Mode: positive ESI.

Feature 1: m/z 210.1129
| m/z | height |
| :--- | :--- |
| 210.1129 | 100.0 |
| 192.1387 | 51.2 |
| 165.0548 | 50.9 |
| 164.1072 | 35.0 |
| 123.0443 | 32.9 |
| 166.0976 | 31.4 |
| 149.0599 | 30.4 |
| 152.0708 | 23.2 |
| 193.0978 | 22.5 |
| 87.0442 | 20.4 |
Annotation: C11H16NO3+; most likely C11H15NO3 as [M+H]+. No structure assigned. It comes off at 0.4 min.
Peaks: m/z 210.1129 C11H16NO3+ precursor; m/z 165.0548 C9H9O3+ (loss of C2H7N); m/z 164.1072 C10H14NO+ (loss of CH2O2); m/z 152.0708 C8H10NO2+ (loss of C3H6O); m/z 149.0599 C9H9O2+ (loss of C2H7NO); m/z 123.0443 C7H7O2+ (loss of C4H9NO); m/z 87.0442 C4H7O2+

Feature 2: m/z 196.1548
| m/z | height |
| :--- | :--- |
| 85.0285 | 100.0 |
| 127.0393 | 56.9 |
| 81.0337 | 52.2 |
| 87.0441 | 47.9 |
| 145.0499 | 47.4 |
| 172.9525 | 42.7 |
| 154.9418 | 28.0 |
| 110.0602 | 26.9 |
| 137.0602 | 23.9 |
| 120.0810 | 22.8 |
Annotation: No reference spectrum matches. No formula scored well. It comes off at 0.4 min.

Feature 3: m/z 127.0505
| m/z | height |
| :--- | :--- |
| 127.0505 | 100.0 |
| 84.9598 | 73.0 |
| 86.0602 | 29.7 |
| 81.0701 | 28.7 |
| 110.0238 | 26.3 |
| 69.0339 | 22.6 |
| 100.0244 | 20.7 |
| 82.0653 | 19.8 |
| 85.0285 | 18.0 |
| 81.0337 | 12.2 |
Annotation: Best ion formula, uncertain: C5H7N2O2+. Much of the strong signal is not assigned to this ion. It comes off at 0.4 min.

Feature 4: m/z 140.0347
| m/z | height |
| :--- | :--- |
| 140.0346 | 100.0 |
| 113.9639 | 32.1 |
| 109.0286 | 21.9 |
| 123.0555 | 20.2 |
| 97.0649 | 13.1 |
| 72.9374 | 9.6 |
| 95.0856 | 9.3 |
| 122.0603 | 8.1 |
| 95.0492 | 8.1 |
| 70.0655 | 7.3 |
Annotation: Best ion formula, uncertain: C6H6NO3+. The call may need more than this one scan. It comes off at 0.4 min.

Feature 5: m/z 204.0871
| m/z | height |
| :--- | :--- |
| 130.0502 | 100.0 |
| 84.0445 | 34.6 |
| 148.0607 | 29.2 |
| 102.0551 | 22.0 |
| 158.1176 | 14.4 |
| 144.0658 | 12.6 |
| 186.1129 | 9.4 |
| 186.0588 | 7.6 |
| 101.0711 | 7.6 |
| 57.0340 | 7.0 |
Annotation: [M+H]+ of C8H13NO5; a weak lead is 2-(propanoylamino)pentanedioic acid, CCC(=O)NC(CCC(=O)O)C(=O)O or something close to it. Likely class: Carboxylic acids and derivatives. It comes off at 0.5 min.
Peaks: m/z 148.0607 C5H10NO4+ (loss of C3H4O); m/z 144.0658 C6H10NO3+ (loss of C2H4O2); m/z 130.0502 C5H8NO3+ (loss of C3H6O2); m/z 102.0551 C4H8NO2+; m/z 84.0445 C4H6NO+; m/z 57.0340 C3H5O+
Candidates for C8H13NO5 [M+H]+, with the chance of each: 2-(propanoylamino)pentanedioic acid, CCC(=O)NC(CCC(=O)O)C(=O)O: 41%; not listed: 59%

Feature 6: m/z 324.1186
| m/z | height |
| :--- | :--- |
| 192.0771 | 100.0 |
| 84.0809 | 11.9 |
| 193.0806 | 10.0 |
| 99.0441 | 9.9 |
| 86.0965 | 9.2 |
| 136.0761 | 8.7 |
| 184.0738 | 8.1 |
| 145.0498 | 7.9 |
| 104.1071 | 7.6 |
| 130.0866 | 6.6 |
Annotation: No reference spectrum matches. Candidate ion formulas, none certain: C14H18N3O6+, score 0.39. Losses from the precursor: C5H8O4 to 192.0771. Low-mass fragments fit 145.0498 C6H9O4+, 136.0761 C8H10NO+, 130.0866 C6H12NO2+, 104.1071 C5H14NO+, 99.0441 C5H7O2+, 86.0965 C5H12N+, 84.0809 C5H10N+. It comes off at 0.5 min.

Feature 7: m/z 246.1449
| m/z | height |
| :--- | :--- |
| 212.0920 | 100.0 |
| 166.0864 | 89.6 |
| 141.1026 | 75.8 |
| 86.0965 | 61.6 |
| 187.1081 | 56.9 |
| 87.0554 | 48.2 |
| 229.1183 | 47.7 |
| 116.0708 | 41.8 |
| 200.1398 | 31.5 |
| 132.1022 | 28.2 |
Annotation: C10H20N3O4+; most likely C10H19N3O4 as [M+H]+. No structure assigned. Likely class: Carboxylic acids and derivatives. It comes off at 0.5 min.
Peaks: m/z 229.1183 C10H17N2O4+ (loss of NH3); m/z 200.1398 C9H18N3O2+ (loss of CH2O2); m/z 187.1081 C8H15N2O3+ (loss of C2H5NO); m/z 166.0864 C9H12NO2+ (loss of CH8N2O2); m/z 141.1026 C7H13N2O+; m/z 132.1022 C6H14NO2+; m/z 116.0708 C5H10NO2+; m/z 87.0554 C3H7N2O+; m/z 86.0965 C5H12N+
Candidates for C10H19N3O4 [M+H]+, with the chance of each: Asparaginyl-Isoleucine, CCC(C)C(NC(=O)C(N)CC(N)=O)C(=O)O: 18%; Asn-Leu, CC(C)CC(NC(=O)C(N)CC(N)=O)C(=O)O: 4%; not listed: 78%

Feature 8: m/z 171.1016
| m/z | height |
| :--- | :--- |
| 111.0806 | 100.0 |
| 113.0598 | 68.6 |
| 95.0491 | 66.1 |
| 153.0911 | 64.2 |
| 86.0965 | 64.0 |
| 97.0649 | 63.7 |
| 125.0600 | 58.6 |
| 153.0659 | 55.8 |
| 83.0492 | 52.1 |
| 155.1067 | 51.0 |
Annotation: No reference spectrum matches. No formula scored well. Losses from the precursor: H2O to 153.0911, C2H6O to 125.0600, C2H4O2 to 111.0806. Low-mass fragments fit 155.1067 C9H15O2+, 125.0600 C7H9O2+, 113.0598 C6H9O2+, 111.0806 C7H11O+, 97.0649 C6H9O+, 95.0491 C6H7O+, 83.0492 C5H7O+. It comes off at 0.5 min.

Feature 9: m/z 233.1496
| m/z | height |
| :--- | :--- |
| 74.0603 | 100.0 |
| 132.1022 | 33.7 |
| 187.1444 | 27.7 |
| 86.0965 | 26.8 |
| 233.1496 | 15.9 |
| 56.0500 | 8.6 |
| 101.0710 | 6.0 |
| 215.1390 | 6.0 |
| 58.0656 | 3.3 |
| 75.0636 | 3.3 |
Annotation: C10H21N2O4+; most likely C10H20N2O4 as [M+H]+. No structure assigned. Likely class: Carboxylic acids and derivatives. It comes off at 0.5 min.
Peaks: m/z 233.1496 C10H21N2O4+ precursor; m/z 215.1390 C10H19N2O3+ (loss of H2O); m/z 187.1444 C9H19N2O2+ (loss of CH2O2); m/z 132.1022 C6H14NO2+; m/z 101.0710 C4H9N2O+; m/z 86.0965 C5H12N+; m/z 74.0603 C3H8NO+; m/z 56.0500 C3H6N+
Candidates for C10H20N2O4 [M+H]+, with the chance of each: Threonylleucine, CC(C)CC(NC(=O)C(N)C(C)O)C(=O)O: 30%; Thr-Ile, CCC(C)C(NC(=O)C(N)C(C)O)C(=O)O: 10%; not listed: 60%

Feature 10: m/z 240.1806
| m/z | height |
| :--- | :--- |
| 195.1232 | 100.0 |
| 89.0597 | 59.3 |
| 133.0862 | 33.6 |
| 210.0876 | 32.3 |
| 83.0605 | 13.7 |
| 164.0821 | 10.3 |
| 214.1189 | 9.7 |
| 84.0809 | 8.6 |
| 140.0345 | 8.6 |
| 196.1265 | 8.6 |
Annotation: [M+NH4]+ of C10H22O5; best candidate, uncertain: 3,6,9,12-Tetraoxatetradecan-1-ol, CCOCCOCCOCCOCCO. Likely class: Organooxygen compounds. It comes off at 0.5 min.
Peaks: m/z 195.1232 C8H19O5+ (loss of C2H7N); m/z 89.0597 C4H9O2+
Candidates for C10H22O5 [M+NH4]+, with the chance of each: 3,6,9,12-Tetraoxatetradecan-1-ol, CCOCCOCCOCCOCCO: 69%; not listed: 31%

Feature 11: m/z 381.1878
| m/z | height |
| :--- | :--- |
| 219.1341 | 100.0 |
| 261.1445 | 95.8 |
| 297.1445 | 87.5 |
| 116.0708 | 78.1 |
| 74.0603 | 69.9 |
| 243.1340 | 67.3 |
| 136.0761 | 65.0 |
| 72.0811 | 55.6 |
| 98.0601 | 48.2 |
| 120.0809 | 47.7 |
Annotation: C15H29N2O9+; most likely C15H28N2O9 as [M+H]+. No structure assigned. It comes off at 0.6 min.
Peaks: m/z 297.1445 C14H21N2O5+ (loss of CH8O4); m/z 261.1445 C11H21N2O5+; m/z 243.1340 C11H19N2O4+; m/z 219.1341 C9H19N2O4+; m/z 136.0761 C8H10NO+; m/z 120.0809 C8H10N+; m/z 116.0708 C5H10NO2+; m/z 98.0601 C5H8NO+; m/z 74.0603 C3H8NO+; m/z 72.0811 C4H10N+

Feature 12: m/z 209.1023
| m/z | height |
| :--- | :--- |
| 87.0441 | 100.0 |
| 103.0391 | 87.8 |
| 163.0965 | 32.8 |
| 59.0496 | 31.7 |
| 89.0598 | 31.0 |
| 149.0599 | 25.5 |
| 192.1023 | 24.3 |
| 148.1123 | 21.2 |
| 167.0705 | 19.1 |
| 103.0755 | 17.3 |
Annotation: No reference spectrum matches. No formula scored well. Losses from the precursor: CH2O2 to 163.0965. Low-mass fragments fit 163.0965 C7H15O4+, 103.0755 C5H11O2+, 103.0391 C4H7O3+, 89.0598 C4H9O2+, 87.0441 C4H7O2+, 59.0496 C3H7O+. It comes off at 0.6 min.

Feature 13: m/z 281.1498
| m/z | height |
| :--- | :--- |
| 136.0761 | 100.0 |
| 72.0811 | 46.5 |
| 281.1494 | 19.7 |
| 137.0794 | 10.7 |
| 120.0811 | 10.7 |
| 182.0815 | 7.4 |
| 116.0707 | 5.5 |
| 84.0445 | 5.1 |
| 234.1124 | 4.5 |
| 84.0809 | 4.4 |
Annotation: [M+H]+ of C14H20N2O4; a weak lead is Val-Tyr, CC(C)C(N)C(=O)NC(Cc1ccc(O)cc1)C(=O)O or something close to it. Likely class: Carboxylic acids and derivatives. It comes off at 0.6 min.
Peaks: m/z 281.1494 C14H21N2O4+ precursor; m/z 234.1124 C13H16NO3+ (loss of CH5NO); m/z 182.0815 C9H12NO3+ (loss of C5H9NO); m/z 136.0761 C8H10NO+; m/z 120.0811 C8H10N+; m/z 116.0707 C5H10NO2+; m/z 84.0809 C5H10N+; m/z 84.0445 C4H6NO+; m/z 72.0811 C4H10N+
Candidates for C14H20N2O4 [M+H]+, with the chance of each: Val-Tyr, CC(C)C(N)C(=O)NC(Cc1ccc(O)cc1)C(=O)O: 22%; Tyrosyl-Valine, CC(C)C(NC(=O)C(N)Cc1ccc(O)cc1)C(=O)O: 5%; not listed: 73%

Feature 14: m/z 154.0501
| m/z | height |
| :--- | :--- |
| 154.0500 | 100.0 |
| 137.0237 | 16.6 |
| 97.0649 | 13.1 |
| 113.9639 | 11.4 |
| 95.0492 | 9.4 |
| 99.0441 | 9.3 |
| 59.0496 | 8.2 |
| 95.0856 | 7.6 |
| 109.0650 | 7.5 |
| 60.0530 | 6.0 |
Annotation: Best ion formula, uncertain: C7H8NO3+. It comes off at 0.6 min.

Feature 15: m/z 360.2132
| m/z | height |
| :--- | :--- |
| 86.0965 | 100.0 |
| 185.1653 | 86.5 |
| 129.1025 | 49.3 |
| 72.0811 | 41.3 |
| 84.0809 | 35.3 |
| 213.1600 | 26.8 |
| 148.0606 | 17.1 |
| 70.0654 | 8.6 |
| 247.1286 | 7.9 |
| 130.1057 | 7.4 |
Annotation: [M+H]+ of C16H29N3O6; a weak lead is Leu-Val-Glu, CC(C)CC(N)C(=O)NC(C(=O)NC(CCC(=O)O)C(=O)O)C(C)C or something close to it. Likely class: Polypeptides. It comes off at 0.7 min.
Peaks: m/z 247.1286 C10H19N2O5+; m/z 213.1600 C11H21N2O2+; m/z 185.1653 C10H21N2O+; m/z 148.0606 C5H10NO4+; m/z 129.1025 C6H13N2O+; m/z 86.0965 C5H12N+; m/z 84.0809 C5H10N+; m/z 72.0811 C4H10N+; m/z 70.0654 C4H8N+
Candidates for C16H29N3O6 [M+H]+, with the chance of each: Val-Ile-Glu, CCC(C)C(NC(=O)C(N)C(C)C)C(=O)NC(CCC(=O)O)C(=O)O: 6%; Leu-Val-Glu, CC(C)CC(N)C(=O)NC(C(=O)NC(CCC(=O)O)C(=O)O)C(C)C: 4%; Ile-Val-Glu, CCC(C)C(N)C(=O)NC(C(=O)NC(CCC(=O)O)C(=O)O)C(C)C: 4%; not listed: 86%

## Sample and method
Organism or sample type: Homo sapiens
Acquired on: Q Exactive
Study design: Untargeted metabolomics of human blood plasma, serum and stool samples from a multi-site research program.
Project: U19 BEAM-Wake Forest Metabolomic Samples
Tags: Serum, Plasma, Fecal
